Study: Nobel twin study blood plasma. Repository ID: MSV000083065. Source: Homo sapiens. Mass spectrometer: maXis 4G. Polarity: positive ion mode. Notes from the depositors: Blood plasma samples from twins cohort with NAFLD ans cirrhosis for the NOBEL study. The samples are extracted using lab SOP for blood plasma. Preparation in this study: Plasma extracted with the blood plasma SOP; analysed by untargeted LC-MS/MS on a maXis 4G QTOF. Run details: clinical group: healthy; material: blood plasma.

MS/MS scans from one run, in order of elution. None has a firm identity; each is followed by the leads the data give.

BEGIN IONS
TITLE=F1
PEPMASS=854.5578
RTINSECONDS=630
86.0963 8 C5H12N+
125.0002 6 C2H6O4P+
146.9824 13
184.0739 100 C5H15NO4P+
185.0770 7
669.4710 29
670.4747 11
671.4941 16
672.4992 4
793.4576 8
794.4614 3
795.4879 3
852.5358 25
854.5593 29 C46H81NO11P+ precursor
END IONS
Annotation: Best ion formula, uncertain: C46H81NO11P+. This scan alone may not settle the call. (p = 0.70)

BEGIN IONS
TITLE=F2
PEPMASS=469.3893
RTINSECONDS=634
85.0285 19 C4H5O2+
97.1012 12 C7H13+
103.0394 12 C4H7O3+
111.1167 13 C8H15+
263.2382 11 C18H31O+
291.2303 17
349.3469 13 C24H45O+
367.3584 18 C24H47O2+
397.3474 13 C28H45O+ (loss of H8O4)
415.3596 90 C28H47O2+ (loss of 3 H2O)
416.3622 27
433.3691 100 C28H49O3+ (loss of 2 H2O)
434.3690 26
469.3896 15 C28H53O5+ precursor
END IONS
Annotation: Best ion formula, uncertain: C28H53O5+. (p = 0.74)

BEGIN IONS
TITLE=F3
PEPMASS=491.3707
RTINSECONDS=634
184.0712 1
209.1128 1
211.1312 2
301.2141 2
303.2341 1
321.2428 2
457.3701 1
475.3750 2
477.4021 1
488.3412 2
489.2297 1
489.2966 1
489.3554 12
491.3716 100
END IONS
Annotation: C28H52NaO5+; most likely C28H52O5 as [M+Na]+. No structure assigned.

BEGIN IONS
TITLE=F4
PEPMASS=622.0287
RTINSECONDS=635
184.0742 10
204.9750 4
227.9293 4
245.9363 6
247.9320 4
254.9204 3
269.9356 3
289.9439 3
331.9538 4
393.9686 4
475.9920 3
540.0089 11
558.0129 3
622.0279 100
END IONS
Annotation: Losses from the precursor: CH2O2 + H2O to 558.0129.

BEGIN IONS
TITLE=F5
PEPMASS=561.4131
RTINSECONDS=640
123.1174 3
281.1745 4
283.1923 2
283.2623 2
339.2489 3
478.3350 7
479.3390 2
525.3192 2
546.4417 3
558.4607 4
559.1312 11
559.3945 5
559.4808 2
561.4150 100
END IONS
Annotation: Fragments with one fitting formula: 123.1174 C9H15+.

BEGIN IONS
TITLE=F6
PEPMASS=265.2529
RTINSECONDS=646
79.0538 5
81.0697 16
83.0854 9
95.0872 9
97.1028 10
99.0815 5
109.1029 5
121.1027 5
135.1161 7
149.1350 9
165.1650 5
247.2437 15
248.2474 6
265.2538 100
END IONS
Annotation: The ion is C18H33O+. This scan alone may not settle the call.

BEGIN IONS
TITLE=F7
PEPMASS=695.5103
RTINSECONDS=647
86.0949 8
146.9824 14 C2H5NaO4P+
184.0741 29
343.1967 6
410.7641 26
411.2677 6 C23H40O4P+
478.3291 11
512.4427 49 C32H59NNaO2+
513.4442 11
514.4593 6 C32H61NNaO2+
636.4330 18
637.4333 6 C33H63N2NaO6P+ (loss of C4H10)
638.4390 5
695.5107 100 C37H73N2NaO6P+ precursor
END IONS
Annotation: Probably SM 32:2;O2, C37H73N2O6P, as [M+Na]+. (p = 0.74)

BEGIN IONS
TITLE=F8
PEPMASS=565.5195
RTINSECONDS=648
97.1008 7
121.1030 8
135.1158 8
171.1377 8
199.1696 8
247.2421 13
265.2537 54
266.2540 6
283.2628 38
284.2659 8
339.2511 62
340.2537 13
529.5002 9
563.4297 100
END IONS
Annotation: Best ion formula, uncertain: C36H69O4+.

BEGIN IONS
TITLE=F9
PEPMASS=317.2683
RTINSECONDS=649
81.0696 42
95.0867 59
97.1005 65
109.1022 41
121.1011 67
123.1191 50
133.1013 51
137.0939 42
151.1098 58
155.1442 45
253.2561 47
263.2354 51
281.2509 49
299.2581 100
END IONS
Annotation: The ion is C18H37O4+.

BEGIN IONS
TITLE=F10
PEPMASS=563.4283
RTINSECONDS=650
165.0902 2
184.0731 3
199.1681 3
247.1672 11 C14H24NaO2+
265.2552 9
283.2632 6 C18H35O2+
284.2659 2
339.2510 58 C18H36NaO4+
340.2549 11
341.2553 3
478.3261 6
547.5114 2
561.4148 4
563.4290 100 C32H60NaO6+ precursor
END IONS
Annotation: Best ion formula, uncertain: C32H60NaO6+. (p = 0.59)

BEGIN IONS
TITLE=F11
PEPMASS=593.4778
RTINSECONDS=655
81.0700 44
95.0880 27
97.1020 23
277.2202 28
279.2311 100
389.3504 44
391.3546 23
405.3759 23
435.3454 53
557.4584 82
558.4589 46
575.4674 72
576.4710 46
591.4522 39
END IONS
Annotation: The ion is C36H65O6+. This scan alone may not settle the call.

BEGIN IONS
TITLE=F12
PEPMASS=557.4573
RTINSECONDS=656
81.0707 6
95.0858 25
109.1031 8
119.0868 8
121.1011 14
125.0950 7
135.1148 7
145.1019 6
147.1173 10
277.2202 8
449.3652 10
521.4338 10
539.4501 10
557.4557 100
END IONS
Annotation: The ion is C36H61O4+.

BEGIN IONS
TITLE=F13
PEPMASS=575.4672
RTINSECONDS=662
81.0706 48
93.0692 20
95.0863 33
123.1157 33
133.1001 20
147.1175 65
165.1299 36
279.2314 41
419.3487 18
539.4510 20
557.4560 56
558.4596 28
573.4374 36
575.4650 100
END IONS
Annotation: Ranked ion formulas (unconfirmed): C36H63O5+, score 0.93. Top candidate: [M+H]+ of C36H62O5. If C36H63O5+: fragment formulas: 557.4560 C36H61O4+, 279.2314 C18H31O2+, 147.1175 C11H15+, 95.0863 C7H11+, 93.0692 C7H9+, 81.0706 C6H9+. Losses from the precursor: H2O to 557.4560.

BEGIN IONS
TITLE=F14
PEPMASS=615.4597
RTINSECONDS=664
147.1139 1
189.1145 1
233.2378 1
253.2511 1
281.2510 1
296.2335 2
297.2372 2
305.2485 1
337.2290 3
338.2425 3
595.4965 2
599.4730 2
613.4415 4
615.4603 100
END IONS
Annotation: Best ion formula, uncertain: C36H64NaO6+. This scan alone may not settle the call.

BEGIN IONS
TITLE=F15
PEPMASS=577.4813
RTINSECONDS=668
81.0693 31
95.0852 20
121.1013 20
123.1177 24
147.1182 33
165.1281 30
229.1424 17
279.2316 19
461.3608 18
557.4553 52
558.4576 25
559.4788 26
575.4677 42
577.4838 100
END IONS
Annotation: Best ion formula, uncertain: C36H65O5+.

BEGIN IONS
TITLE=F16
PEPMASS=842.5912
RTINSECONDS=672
86.0969 2
124.9996 7 C2H6O4P+
184.0737 100 C5H15NO4P+
185.0777 5
674.4393 3
806.5709 11 C46H81NO8P+ (loss of 2 H2O)
807.5738 5
808.5797 2
824.5825 12 C46H83NO9P+ (loss of H2O)
825.5820 5
826.5913 2
828.5590 1
840.5764 3
842.5859 2 C46H85NO10P+ precursor
END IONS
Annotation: Probably PC 38:4;O2, C46H84NO10P, as [M+H]+. (p = 0.75)

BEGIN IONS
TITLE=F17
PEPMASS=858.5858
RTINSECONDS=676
86.0973 4 C5H12N+
104.1070 1
125.0011 6
184.0737 100 C5H15NO4P+
185.0785 5
186.0758 2
506.3563 3
507.3618 1
840.5756 2
856.5753 4
858.5870 21 C46H85NO11P+ precursor
END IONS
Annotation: C46H85NO11P+; most likely C46H84NO11P as [M+H]+. No structure assigned. (p = 0.77).
Possible structures for C46H84NO11P [M+H]+ (probability): 5% CCC=CCC(C=CC1C2CC(OO2)C1CC=CCCCC(=O)OC(COCCCCCCCCCCCCCCCCCC)COP(=O)([O-])OCC[N+](C)(C)C)OO; 4% CCCCCCCCCCCCCCCCCC(=O)OCC(COP(=O)([O-])OCC[N+](C)(C)C)OC(=O)CCCC=CCC1C(O)CC(=O)C1C=CC(O)CCCCC; 91% something else

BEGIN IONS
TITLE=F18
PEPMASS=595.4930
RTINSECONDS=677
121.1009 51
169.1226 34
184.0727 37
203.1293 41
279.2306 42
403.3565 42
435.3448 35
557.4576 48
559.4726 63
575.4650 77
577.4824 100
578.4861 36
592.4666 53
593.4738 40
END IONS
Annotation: Losses from the precursor: H2O to 577.4824, 2 H2O to 559.4726. Fragments with one fitting formula: 169.1226 C10H17O2+, 121.1009 C9H13+.

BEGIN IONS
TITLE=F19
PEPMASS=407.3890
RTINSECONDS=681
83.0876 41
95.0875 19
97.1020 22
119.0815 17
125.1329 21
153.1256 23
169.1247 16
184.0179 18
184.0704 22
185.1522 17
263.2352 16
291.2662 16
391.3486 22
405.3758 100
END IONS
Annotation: Best ion formula, uncertain: C27H51O2+. This scan alone may not settle the call. Some main peaks are unassigned, so the spectrum may be mixed.

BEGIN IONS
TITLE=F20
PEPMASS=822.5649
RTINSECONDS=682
86.0962 2
125.0000 7 C2H6O4P+
184.0739 100 C5H15NO4P+
185.0770 7
804.5548 23 C46H79NO8P+ (loss of H2O)
805.5594 13
806.5639 5
807.5699 2
820.5871 3
822.5675 3 C46H81NO9P+ precursor
END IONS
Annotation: Probably PC 38:6;O, C46H80NO9P, as [M+H]+. (p = 0.90)

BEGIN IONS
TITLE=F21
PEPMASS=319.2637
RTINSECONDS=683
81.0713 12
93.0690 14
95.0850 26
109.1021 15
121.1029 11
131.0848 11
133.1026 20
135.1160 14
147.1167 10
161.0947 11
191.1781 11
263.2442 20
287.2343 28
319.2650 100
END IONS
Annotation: The ion is C21H35O2+.

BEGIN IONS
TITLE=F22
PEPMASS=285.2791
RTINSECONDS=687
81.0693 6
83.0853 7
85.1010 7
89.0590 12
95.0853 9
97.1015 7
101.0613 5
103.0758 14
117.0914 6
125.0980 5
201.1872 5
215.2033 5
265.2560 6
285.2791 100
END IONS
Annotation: The ion is C18H37O2+.

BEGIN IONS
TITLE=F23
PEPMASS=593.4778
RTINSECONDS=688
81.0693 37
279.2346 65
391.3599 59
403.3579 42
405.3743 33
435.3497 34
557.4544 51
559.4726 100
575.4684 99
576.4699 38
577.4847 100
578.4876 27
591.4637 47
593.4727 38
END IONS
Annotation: The ion is C36H65O6+.

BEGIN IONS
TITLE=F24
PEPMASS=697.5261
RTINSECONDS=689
86.0960 18 C5H12N+
125.0003 11
133.0971 3 C5H13N2O2+
146.9825 20 C2H5NaO4P+
184.0728 31
455.0251 3
474.4759 4
493.4794 5 C36H61+
514.4620 76
515.4638 30
638.4507 20 C34H66NNaO6P+ (loss of C3H9N)
639.4561 14
640.4564 4
697.5286 100 C37H75N2NaO6P+ precursor
END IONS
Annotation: C37H75N2NaO6P+; most likely C37H75N2O6P as [M+Na]+. No structure assigned. (p = 0.89)

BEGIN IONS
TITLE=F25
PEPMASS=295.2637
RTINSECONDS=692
81.0706 45 C6H9+
83.0850 34 C6H11+
95.0869 48
97.1028 56
109.1012 41 C8H13+
119.0845 37
123.1181 25 C9H15+
151.1115 26 C10H15O+
189.1655 26
245.2264 100 C18H29+ (loss of CH6O2)
246.2353 26 C18H30+•
263.2383 97 C18H31O+ (loss of CH4O)
264.2424 47
295.2622 31 C19H35O2+ precursor
END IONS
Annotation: The ion is C19H35O2+. This scan alone may not settle the call. (p = 0.97)

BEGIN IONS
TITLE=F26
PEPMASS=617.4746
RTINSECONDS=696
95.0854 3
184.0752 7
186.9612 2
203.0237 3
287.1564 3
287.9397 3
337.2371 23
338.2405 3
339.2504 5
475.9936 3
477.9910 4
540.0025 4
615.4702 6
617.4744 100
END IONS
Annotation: Fragments with one fitting formula: 95.0854 C7H11+.

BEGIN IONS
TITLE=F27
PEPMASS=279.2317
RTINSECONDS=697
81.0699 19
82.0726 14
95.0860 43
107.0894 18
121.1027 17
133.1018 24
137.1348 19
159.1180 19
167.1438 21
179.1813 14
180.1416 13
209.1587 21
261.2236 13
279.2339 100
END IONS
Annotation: The ion is C18H31O2+.

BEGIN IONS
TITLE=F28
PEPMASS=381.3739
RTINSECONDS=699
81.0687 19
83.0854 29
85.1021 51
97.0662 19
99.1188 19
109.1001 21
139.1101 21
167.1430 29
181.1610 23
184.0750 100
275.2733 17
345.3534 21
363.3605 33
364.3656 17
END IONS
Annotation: Losses from the precursor: 2 H2O to 345.3534. Fragments with one fitting formula: 85.1021 C6H13+, 83.0854 C6H11+.

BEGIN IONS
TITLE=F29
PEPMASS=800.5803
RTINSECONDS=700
86.0969 3
125.0003 6 C2H6O4P+
184.0738 100 C5H15NO4P+
185.0773 5
186.0785 1
780.5558 14
781.5585 7
782.5703 16 C44H81NO8P+ (loss of H2O)
783.5739 7
784.5779 2
798.5642 2
800.5807 2 C44H83NO9P+ precursor
END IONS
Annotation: Best ion formula, uncertain: C44H83NO9P+. (p = 0.88)
